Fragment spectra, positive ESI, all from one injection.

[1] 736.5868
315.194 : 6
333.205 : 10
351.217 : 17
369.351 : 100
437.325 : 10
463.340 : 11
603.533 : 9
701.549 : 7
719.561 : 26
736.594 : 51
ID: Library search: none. Ranked ion formulas (unconfirmed): C47H78NO5+ 0.64. Top candidate: [M+NH4]+ of C47H74O5. If C47H78NO5+: fragments: 719.561 C47H75O5+, 701.549 C47H73O4+, 603.533 C39H71O4+, 463.340 C28H47O5+, 437.325 C26H45O5+, 369.351 C27H45+, 351.217 C20H31O5+, 333.205 C20H29O4+, 315.194 C20H27O3+. Neutral losses: NH3 to 719.561. Retention time: 8.0 min.

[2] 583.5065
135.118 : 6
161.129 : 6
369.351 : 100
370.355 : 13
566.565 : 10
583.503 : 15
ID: Ion formula probably C39H67O3+. Retention time: 8.1 min.
Candidates for C39H66O3 [M+H]+, with the chance of each: CC(C)CCCC(C)C1CCC2C3CC=C4CC(OC(=O)CCCCCCCCCCC=O)CCC4(C)C3CCC12C (in silico) (14%); other (86%)
Peak assignments: 583.503 C39H67O3+ (precursor); 369.351 C27H45+; 135.118 C10H15+

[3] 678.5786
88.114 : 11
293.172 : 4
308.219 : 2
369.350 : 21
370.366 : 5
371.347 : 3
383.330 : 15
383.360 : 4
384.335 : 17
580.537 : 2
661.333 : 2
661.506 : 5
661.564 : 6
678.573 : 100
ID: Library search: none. No formula scored well. Retention time: 8.1 min.

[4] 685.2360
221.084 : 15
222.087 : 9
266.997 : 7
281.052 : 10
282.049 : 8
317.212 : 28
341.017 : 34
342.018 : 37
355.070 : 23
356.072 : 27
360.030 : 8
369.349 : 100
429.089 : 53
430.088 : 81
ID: Likely siloxane background ion. Retention time: 8.1 min.

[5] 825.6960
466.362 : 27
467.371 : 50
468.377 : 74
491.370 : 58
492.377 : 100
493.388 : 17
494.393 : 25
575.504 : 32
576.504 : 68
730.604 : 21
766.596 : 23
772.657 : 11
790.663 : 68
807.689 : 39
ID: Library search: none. No formula scored well. Neutral losses: H2O to 807.689, H2O + NH3 to 790.663. Retention time: 8.1 min.

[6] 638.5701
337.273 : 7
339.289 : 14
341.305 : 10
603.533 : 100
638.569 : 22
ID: Likely formula C39H72O5 ([M+NH4]+, ion C39H76NO5+). Class: Glycerolipids. Retention time: 8.2 min.
Peak assignments: 638.569 C39H76NO5+ (precursor); 603.533 C39H71O4+ (loss of H2O + NH3); 341.305 C21H41O3+; 339.289 C21H39O3+; 337.273 C21H37O3+

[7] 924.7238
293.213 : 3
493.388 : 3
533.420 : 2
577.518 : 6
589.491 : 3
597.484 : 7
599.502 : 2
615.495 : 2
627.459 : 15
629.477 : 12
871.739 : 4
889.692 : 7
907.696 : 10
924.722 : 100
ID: Ion formula probably C55H99NNaO8+. This ion alone may not settle the call. Retention time: 8.2 min.
Peak assignments: 924.722 C55H99NNaO8+ (precursor); 907.696 C55H96NaO8+ (loss of NH3); 871.739 C55H99O7+ (loss of NNaO); 293.213 C18H29O3+

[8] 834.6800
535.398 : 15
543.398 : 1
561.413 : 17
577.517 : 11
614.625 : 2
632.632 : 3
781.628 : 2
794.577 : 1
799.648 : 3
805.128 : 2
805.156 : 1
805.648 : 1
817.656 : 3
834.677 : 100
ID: Ion formula probably C50H92NO8+. Class: Glycerolipids. Retention time: 8.3 min.
Peak assignments: 834.677 C50H92NO8+ (precursor); 817.656 C50H89O8+ (loss of NH3); 799.648 C50H87O7+ (loss of H2O + NH3); 632.632 C42H82NO2+; 614.625 C42H80NO+; 577.517 C37H69O4+; 561.413 C34H57O6+; 535.398 C32H55O6+

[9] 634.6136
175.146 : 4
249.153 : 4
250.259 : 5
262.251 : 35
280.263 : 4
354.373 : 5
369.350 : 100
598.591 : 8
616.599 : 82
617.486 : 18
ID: Composition C41H80NO3+; not identified further. Retention time: 8.4 min.

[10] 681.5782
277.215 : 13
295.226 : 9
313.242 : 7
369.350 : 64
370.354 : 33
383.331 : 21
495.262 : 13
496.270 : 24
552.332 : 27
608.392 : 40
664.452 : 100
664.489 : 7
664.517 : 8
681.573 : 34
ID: Ion formula probably C45H77O4+. Some main peaks are unassigned, so the spectrum may be mixed. Retention time: 8.4 min.

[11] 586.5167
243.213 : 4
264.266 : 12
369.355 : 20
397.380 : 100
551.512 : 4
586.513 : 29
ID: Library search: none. Ranked ion formulas (unconfirmed): C38H68NO3+ 0.72. Retention time: 8.5 min.

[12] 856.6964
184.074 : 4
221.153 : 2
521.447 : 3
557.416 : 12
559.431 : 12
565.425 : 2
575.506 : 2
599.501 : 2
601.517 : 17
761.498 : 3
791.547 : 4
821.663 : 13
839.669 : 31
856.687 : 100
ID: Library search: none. No formula scored well. Neutral losses: NH3 to 839.669, H2O + NH3 to 821.663. Retention time: 8.5 min.

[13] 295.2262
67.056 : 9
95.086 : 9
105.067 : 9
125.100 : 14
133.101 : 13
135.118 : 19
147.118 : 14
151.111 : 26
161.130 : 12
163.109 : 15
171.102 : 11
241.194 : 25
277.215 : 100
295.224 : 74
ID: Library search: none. Ranked ion formulas (unconfirmed): C18H31O3+ 0.92. Top candidate: [M+H]+ of C18H30O3. If C18H31O3+: main product ions: 277.215 C18H29O2+, 241.194 C18H25+, 171.102 C9H15O3+, 151.111 C10H15O+, 135.118 C10H15+, 133.101 C10H13+, 95.086 C7H11+. Neutral losses: 3 H2O to 241.194. Retention time: 8.5 min.

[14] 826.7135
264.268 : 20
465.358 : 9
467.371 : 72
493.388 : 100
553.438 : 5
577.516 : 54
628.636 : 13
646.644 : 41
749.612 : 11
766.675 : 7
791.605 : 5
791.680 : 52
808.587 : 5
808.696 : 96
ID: Ion formula probably C49H96NO8+. A better scan would help confirm this. Retention time: 8.5 min.
Peak assignments: 791.680 C49H91O7+ (loss of H2O + NH3); 646.644 C47H82+•; 628.636 C43H82NO+ (loss of C6H14O7); 577.516 C37H69O4+; 467.371 C28H51O5+; 264.268 C18H34N+

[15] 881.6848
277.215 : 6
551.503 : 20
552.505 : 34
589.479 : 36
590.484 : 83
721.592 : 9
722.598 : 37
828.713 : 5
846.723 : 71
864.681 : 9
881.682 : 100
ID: Ion formula probably C53H94NaO8+. Retention time: 8.7 min.
Peak assignments: 881.682 C53H94NaO8+ (precursor); 864.681 C53H93NaO7+•; 721.592 C42H82NaO7+ (loss of C11H12O)

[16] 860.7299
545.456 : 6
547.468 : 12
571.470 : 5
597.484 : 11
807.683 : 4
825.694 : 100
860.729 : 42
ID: Likely formula C53H94O7 ([M+NH4]+, ion C53H98NO7+). Class: Glycerolipids. Retention time: 8.7 min.
Peak assignments: 860.729 C53H98NO7+ (precursor); 825.694 C53H93O6+ (loss of H2O + NH3); 807.683 C53H91O5+ (loss of 2 H2O + NH3); 571.470 C37H63O4+; 545.456 C35H61O4+

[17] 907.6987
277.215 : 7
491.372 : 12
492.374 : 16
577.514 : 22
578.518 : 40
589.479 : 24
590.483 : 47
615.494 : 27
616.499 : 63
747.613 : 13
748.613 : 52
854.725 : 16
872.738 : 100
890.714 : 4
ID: Composition C55H96NaO8+; not identified further. This ion alone may not settle the call. Retention time: 8.7 min.

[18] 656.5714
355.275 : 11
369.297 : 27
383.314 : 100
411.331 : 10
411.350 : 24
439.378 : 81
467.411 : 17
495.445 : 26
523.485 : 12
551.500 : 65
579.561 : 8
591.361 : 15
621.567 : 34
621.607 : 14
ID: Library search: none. Ranked ion formulas (unconfirmed): C41H74N3O3+ 0.24. Retention time: 8.8 min.

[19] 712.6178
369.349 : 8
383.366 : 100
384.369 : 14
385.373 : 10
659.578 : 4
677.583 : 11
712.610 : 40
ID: Ion formula probably C46H82NO4+. Retention time: 9.0 min.
Peak assignments: 677.583 C46H77O3+ (loss of H2O + NH3); 659.578 C46H75O2+ (loss of 2 H2O + NH3); 383.366 C28H47+; 369.349 C27H45+

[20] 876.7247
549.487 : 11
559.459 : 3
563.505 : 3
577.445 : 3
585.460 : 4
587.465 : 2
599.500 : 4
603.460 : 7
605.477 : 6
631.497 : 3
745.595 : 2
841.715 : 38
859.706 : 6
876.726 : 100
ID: Ion formula probably C53H98NO8+. Class: Glycerolipids. Retention time: 9.1 min.
Peak assignments: 876.726 C53H98NO8+ (precursor); 859.706 C53H95O8+ (loss of NH3); 841.715 C53H95NO6+•; 745.595 C46H81O7+ (loss of C7H17NO); 631.497 C39H67O6+; 605.477 C37H65O6+; 603.460 C37H63O6+; 599.500 C39H67O4+; 587.465 C37H63O5+; 577.445 C35H61O6+; 563.505 C36H67O4+; 559.459 C32H63O7+; 549.487 C35H65O4+

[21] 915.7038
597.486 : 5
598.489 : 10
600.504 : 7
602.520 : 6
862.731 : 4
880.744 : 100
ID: Composition C57H96NaO7+; not identified further. This ion alone may not settle the call. Some main peaks are unassigned, so the spectrum may be mixed. Retention time: 9.1 min.

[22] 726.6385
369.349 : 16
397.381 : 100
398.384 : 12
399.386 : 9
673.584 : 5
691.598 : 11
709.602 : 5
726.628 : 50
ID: Ion formula probably C47H84NO4+. Retention time: 9.1 min.
Candidates for C47H80O4 [M+NH4]+, with the chance of each: CCCCCC=CC=CC(CCCCCCCC(=O)OC1CCC2(C)C(=CCC3C2CCC2(C)C(C(C)CCC(CC)C(C)C)CCC32)C1)OO (in silico) (11%); other (89%)
Peak assignments: 691.598 C47H79O3+ (loss of H2O + NH3); 397.381 C29H49+

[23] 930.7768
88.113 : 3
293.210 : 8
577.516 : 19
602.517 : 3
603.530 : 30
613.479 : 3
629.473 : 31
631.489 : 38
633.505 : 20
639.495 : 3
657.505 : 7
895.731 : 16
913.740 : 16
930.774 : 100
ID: Composition C57H104NO8+; not identified further. Retention time: 9.1 min.

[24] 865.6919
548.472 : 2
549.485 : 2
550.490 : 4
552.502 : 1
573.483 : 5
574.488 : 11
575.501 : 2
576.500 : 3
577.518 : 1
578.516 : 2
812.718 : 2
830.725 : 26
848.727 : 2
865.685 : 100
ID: Composition C53H94NaO7+; not identified further. This ion alone may not settle the call. Retention time: 9.2 min.

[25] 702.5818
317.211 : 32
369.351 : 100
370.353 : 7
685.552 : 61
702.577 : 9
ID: Ion formula probably C45H77NNaO3+. This ion alone may not settle the call. Retention time: 9.2 min.
Peak assignments: 702.577 C45H77NNaO3+ (precursor); 685.552 C45H74NaO3+ (loss of NH3)

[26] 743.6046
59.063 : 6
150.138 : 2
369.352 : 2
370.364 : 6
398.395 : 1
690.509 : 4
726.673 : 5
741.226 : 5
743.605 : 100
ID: Ion formula probably C49H79N2O3+. This ion alone may not settle the call. Retention time: 9.2 min.

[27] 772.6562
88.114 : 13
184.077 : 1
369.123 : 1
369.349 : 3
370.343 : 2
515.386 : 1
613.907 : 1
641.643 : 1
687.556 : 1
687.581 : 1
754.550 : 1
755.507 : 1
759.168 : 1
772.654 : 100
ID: Ion formula probably C50H87NNaO3+. This ion alone may not settle the call. Retention time: 9.2 min.

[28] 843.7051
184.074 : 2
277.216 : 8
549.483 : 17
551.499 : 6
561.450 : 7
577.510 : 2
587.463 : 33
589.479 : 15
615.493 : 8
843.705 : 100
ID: Ion formula probably C53H95O7+. This ion alone may not settle the call. Retention time: 9.2 min.

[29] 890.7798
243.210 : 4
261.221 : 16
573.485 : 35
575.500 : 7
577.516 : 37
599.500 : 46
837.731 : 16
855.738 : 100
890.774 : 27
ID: Composition C55H104NO7+; not identified further. Retention time: 9.3 min.

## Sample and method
Sample origin: Rattus norvegicus
Study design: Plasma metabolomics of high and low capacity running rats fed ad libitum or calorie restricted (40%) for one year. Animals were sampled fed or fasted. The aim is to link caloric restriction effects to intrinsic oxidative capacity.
Run details: treatment: ad libitum feeding; material: plasma; time: 52 weeks of diet; feeding state: Fed; genotype: high capacity runner; method: reversed phase LC-QTOF
Project: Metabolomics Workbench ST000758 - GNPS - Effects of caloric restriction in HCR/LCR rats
